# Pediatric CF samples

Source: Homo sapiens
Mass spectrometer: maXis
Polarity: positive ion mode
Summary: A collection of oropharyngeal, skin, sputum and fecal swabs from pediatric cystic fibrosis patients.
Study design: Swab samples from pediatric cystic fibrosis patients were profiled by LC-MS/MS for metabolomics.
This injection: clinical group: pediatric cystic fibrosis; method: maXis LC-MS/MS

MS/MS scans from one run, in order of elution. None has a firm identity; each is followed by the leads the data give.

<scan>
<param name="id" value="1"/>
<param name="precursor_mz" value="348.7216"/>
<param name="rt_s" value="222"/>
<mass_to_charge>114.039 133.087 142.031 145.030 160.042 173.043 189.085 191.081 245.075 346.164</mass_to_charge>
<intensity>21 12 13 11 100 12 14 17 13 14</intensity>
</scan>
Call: Unassigned.

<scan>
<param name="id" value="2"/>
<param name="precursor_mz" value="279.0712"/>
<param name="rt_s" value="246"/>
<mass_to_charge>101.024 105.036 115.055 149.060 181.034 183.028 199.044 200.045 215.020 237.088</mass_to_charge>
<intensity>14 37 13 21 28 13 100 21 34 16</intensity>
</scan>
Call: By mass alone: 101.024 C4H5O3+. Candidate ion formulas, none certain: C11H19O4S2+ 0.11.

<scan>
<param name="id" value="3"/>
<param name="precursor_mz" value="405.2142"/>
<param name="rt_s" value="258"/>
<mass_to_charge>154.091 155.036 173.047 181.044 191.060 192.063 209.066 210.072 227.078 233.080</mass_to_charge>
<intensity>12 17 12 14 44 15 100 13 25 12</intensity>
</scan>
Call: No confident match or formula.

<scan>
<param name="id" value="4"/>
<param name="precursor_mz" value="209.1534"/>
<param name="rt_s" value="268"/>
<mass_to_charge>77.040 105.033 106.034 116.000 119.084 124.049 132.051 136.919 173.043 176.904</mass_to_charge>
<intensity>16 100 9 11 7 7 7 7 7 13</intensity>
<label>"" "C7H5O+" "" "" "C9H11+ (C4H10O2 lost)" "" "" "" "" ""</label>
</scan>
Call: Best ion formula, uncertain: C13H21O2+. Estimated probability 0.62.
Structure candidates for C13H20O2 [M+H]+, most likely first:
- 15% 4-heptylbenzene-1,2-diol, CCCCCCCc1ccc(O)c(O)c1
- 7% 2-tert-butylperoxypropan-2-ylbenzene, CC(C)(C)OOC(C)(C)c1ccccc1
- 78% not listed

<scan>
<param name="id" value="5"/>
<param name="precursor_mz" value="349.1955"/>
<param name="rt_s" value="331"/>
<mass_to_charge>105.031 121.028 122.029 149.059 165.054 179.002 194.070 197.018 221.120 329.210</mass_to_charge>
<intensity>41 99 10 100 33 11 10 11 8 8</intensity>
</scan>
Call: Unassigned.

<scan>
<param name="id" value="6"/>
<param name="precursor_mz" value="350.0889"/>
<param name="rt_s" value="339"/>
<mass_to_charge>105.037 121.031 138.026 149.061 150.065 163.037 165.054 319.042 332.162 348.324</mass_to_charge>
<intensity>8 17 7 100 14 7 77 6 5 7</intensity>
<label>"" "" "" "" "" "" "C9H9O3+" "" "" ""</label>
</scan>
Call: Best ion formula, uncertain: C16H17ClN3O4+. Estimated probability 0.54.

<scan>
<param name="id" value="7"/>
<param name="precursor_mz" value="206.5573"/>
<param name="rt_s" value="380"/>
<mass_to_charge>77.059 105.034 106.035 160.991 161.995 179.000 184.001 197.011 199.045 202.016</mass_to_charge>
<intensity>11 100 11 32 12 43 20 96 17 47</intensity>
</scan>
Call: No annotation.

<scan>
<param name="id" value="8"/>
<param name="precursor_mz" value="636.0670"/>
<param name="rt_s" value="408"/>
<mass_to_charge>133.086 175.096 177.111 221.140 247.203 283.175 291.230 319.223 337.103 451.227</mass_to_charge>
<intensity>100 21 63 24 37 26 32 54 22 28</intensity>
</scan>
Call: By mass alone: 133.086 C6H13O3+.

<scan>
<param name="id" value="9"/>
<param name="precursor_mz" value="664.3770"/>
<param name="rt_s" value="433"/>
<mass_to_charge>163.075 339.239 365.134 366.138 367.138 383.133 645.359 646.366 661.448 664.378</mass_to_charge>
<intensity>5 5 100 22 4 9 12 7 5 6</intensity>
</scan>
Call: Candidate ion formulas, none certain: C30H60NNaO11P+ 0.17.

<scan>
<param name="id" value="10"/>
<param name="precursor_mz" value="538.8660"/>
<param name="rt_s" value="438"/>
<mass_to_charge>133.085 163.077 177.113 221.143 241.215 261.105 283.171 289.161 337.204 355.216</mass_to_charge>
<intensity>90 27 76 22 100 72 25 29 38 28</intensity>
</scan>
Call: No annotation.

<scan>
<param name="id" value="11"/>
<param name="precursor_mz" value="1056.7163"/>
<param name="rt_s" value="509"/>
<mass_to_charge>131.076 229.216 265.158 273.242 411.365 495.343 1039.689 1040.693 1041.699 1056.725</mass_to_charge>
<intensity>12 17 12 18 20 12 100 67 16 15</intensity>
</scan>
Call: Neutral losses: NH3 to 1039.689.

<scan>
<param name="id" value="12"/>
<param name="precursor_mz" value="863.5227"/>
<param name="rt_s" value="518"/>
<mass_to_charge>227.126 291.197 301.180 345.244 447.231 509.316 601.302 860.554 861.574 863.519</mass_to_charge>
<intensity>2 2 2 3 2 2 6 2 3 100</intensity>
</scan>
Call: No confident match or formula.

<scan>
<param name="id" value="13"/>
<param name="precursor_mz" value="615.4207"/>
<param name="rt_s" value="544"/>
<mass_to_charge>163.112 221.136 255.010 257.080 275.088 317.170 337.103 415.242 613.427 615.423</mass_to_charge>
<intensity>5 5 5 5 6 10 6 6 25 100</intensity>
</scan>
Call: By mass alone: 163.112 C11H15O+.

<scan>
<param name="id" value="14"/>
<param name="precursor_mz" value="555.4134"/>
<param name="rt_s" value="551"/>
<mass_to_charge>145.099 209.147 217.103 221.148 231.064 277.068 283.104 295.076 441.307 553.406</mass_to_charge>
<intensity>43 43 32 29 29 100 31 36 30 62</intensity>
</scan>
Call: No confident match or formula.

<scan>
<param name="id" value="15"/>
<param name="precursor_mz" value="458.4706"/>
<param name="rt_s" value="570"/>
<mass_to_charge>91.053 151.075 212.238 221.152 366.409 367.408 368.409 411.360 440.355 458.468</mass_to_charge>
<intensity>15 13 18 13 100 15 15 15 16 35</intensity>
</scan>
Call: C32H60N+; most likely C32H60N as [M]+. No structure assigned.

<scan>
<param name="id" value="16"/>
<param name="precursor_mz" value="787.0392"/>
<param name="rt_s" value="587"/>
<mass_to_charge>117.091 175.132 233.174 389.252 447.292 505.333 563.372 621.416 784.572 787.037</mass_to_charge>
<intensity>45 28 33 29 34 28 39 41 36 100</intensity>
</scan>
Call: By mass alone: 117.091 C6H13O2+.

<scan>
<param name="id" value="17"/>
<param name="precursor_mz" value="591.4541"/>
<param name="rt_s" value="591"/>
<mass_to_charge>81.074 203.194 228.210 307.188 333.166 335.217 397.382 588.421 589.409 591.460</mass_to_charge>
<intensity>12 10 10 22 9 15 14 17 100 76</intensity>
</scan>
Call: Best ion formula, uncertain: C34H64NaO6+. A better scan would help confirm this.

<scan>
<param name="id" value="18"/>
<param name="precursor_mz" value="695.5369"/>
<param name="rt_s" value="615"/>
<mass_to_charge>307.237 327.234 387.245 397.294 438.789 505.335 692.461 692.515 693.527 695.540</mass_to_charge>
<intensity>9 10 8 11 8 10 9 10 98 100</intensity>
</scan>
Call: No confident match or formula.

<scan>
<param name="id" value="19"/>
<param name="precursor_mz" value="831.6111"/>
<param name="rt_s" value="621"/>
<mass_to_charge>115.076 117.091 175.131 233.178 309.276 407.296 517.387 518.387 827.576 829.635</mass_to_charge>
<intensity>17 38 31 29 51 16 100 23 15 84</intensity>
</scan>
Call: By mass alone: 117.091 C6H13O2+, 115.076 C6H11O2+.

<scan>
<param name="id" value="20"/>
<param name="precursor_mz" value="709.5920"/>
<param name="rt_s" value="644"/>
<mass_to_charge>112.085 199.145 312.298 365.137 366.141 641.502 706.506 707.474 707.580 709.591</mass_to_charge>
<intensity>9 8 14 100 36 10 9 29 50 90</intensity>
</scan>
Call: Not annotated.

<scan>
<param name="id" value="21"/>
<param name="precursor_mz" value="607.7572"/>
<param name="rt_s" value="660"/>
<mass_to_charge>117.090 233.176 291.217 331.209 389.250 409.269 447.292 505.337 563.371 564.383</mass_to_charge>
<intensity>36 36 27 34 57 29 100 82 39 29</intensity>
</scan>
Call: Not annotated.

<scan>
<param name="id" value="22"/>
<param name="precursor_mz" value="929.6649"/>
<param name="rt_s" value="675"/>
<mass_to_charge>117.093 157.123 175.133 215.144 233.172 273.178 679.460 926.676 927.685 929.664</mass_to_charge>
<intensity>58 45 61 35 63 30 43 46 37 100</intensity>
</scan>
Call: By mass alone: 157.123 C9H17O2+.

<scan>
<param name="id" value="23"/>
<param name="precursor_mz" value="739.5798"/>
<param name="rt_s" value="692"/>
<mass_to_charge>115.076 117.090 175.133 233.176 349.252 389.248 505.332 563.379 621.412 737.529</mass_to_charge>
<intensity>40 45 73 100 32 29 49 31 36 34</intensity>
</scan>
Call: By mass alone: 115.076 C6H11O2+.

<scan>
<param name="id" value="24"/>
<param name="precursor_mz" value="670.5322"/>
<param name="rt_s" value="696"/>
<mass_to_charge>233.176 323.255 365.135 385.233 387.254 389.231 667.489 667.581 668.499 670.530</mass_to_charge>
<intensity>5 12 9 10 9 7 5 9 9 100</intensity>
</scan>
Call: Not annotated.

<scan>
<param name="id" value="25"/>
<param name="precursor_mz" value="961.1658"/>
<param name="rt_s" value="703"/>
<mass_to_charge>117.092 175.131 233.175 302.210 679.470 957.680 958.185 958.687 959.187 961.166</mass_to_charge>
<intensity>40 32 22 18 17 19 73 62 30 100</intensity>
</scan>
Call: No confident match or formula.

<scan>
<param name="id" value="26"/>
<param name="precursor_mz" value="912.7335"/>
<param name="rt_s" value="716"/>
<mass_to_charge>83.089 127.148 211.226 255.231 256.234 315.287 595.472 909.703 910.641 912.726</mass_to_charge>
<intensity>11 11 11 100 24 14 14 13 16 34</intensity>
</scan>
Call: By mass alone: 127.148 C9H19+.

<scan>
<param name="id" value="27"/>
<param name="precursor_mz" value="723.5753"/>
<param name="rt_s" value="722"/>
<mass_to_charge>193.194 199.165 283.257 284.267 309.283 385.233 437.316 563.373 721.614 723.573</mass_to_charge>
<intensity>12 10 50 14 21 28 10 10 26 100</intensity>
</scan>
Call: No confident match or formula.

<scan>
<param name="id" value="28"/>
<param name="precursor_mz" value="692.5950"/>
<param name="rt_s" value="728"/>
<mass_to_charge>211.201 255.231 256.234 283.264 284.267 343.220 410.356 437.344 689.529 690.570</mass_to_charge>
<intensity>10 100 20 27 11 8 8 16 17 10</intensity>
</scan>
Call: Unassigned.

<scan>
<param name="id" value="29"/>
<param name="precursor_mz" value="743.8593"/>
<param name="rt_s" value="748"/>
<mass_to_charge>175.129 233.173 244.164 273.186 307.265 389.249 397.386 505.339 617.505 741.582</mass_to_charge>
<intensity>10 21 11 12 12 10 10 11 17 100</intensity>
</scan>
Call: Not annotated.
